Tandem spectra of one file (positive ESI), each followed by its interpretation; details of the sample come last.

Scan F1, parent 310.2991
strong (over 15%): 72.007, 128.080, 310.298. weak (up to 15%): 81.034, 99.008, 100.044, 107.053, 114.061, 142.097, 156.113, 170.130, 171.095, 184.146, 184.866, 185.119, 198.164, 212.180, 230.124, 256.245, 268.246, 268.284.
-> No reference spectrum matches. No confident formula. Observed at 8.2 min.

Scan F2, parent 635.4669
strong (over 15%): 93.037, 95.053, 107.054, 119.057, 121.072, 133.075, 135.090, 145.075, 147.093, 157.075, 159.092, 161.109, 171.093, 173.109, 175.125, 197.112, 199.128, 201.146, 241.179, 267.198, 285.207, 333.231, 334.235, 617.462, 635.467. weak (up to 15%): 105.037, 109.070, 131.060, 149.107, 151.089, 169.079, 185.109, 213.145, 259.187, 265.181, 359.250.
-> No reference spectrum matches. No confident formula. Low-mass fragments fit 149.107 C9H13N2+. Observed at 8.2 min.

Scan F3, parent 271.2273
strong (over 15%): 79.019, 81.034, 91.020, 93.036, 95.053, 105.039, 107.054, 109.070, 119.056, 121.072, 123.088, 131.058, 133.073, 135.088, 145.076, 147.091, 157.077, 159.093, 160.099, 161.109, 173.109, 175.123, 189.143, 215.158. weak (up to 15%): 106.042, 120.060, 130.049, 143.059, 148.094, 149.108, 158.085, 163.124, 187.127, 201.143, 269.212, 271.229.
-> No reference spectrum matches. No confident formula. Observed at 8.3 min.

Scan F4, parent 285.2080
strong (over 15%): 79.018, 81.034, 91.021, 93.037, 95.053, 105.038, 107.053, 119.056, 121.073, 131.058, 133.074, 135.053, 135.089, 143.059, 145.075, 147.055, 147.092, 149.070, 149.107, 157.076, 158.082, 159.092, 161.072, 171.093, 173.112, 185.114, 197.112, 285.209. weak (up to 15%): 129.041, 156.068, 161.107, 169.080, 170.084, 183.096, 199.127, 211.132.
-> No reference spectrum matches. No confident formula. Low-mass fragments fit 161.107 C10H13N2+, 149.107 C9H13N2+, 81.034 C5H5O+, 79.018 C5H3O+. Observed at 8.3 min.

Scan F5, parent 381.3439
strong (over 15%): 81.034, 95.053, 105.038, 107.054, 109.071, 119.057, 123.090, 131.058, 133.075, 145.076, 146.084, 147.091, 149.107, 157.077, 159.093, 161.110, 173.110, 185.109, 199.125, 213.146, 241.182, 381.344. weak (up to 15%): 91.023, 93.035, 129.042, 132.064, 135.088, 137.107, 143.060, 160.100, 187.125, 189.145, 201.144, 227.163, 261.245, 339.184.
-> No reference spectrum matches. No confident formula. Low-mass fragments fit 145.076 C9H9N2+. Observed at 8.4 min.

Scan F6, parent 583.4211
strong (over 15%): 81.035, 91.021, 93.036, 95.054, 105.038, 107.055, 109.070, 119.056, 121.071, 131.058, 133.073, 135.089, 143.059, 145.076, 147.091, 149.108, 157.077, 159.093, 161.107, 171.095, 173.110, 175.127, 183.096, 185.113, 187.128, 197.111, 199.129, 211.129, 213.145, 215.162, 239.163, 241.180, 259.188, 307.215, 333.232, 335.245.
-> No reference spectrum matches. No confident formula. Low-mass fragments fit 161.107 C10H13N2+, 149.108 C9H13N2+, 145.076 C9H9N2+. Observed at 8.5 min.

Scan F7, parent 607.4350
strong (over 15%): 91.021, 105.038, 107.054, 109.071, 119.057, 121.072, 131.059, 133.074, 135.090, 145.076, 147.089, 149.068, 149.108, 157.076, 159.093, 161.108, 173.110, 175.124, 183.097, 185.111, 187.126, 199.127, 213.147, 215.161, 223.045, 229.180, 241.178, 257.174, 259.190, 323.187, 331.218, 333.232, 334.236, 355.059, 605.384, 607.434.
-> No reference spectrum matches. No confident formula. Low-mass fragments fit 149.108 C9H13N2+, 145.076 C9H9N2+. Observed at 8.5 min.

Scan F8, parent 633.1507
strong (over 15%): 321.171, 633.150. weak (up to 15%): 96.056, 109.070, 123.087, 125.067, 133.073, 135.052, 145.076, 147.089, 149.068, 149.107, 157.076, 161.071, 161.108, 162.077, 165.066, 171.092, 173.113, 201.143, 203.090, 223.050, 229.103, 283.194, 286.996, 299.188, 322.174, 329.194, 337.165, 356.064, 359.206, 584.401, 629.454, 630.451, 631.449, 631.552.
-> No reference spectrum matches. No confident formula. Low-mass fragments fit 171.092 C11H11N2+, 162.077 C7H8N5+, 149.107 C9H13N2+, 145.076 C9H9N2+, 96.056 C4H6N3+. Observed at 8.5 min.

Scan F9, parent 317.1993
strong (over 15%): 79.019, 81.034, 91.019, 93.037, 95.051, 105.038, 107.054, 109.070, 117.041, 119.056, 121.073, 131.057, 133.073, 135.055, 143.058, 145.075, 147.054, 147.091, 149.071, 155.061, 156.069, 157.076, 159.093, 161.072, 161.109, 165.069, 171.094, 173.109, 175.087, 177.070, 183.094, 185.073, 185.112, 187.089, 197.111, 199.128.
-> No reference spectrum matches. No confident formula. Observed at 8.6 min.

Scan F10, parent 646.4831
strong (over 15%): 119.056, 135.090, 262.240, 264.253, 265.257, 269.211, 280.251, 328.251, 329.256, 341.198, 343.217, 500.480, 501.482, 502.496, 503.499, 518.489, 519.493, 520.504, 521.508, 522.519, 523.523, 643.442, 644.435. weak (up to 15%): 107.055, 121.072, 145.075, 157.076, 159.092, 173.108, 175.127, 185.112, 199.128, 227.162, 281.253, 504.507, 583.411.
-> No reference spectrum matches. No confident formula. Observed at 8.6 min.

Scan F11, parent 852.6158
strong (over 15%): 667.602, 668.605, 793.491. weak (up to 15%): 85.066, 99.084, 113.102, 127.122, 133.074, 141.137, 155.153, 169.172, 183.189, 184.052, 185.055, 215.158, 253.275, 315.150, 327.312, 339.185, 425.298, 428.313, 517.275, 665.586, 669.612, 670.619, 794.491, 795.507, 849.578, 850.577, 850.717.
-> Assigned ions: 667.602 C45H79O3+, 428.313 C20H47NO6P+. Ion formula probably C48H87NO9P+. Observed at 8.7 min.

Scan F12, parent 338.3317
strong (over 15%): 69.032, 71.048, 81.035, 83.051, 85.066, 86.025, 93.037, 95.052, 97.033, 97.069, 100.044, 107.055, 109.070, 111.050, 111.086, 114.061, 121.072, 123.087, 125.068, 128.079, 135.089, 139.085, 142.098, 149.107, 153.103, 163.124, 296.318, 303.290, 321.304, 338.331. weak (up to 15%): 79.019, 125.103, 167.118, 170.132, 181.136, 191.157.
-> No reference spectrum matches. No confident formula. Neutral losses: NH3 to 321.304. Observed at 8.7 min.

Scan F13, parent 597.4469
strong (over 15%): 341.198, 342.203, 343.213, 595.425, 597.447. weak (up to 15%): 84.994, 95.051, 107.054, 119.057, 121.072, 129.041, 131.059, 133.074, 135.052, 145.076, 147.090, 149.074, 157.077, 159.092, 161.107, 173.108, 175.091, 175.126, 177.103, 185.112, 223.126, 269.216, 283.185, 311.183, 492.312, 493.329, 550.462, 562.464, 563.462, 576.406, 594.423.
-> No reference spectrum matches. No confident formula. Low-mass fragments fit 161.107 C10H13N2+, 145.076 C9H9N2+. Observed at 8.8 min.

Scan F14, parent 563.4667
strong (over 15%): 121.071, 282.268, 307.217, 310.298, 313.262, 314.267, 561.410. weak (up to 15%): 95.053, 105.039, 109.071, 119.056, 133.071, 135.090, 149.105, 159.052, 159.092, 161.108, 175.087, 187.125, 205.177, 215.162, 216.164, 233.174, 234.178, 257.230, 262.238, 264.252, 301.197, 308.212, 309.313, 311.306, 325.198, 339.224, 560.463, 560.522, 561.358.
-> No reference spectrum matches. No confident formula. Low-mass fragments fit 161.108 C10H13N2+. Observed at 8.9 min.

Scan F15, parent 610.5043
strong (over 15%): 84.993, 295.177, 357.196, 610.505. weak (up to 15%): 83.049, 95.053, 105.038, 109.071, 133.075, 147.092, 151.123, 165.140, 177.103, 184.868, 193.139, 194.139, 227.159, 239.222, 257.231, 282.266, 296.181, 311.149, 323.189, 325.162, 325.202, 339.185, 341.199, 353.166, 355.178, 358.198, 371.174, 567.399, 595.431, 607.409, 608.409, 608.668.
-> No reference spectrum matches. No confident formula. Low-mass fragments fit 151.123 C9H15N2+, 83.049 C5H7O+. Observed at 8.9 min.

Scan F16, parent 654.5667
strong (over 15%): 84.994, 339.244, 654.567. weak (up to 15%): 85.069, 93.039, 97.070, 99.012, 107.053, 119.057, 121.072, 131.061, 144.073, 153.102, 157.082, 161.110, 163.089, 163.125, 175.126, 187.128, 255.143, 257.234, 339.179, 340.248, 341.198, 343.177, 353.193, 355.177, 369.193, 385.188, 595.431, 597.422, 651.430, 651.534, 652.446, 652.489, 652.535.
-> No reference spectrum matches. No confident formula. Low-mass fragments fit 153.102 C8H13N2O+. Observed at 9.1 min.

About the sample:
Sample origin: Sarcophyton glaucum
Acquired on: maXis
Sample metadata: strain: S. glaucum clade D; material: soft coral crude extract; latitude and longitude as deposited: 7.26 N, 134.52 E; extract: dichloromethane-methanol (1:1); setting: Short Drop-Off, outer slope; method: C18 reverse phase, ESI positive, maXis
Data set: Sarcophyton coral samples from Palau
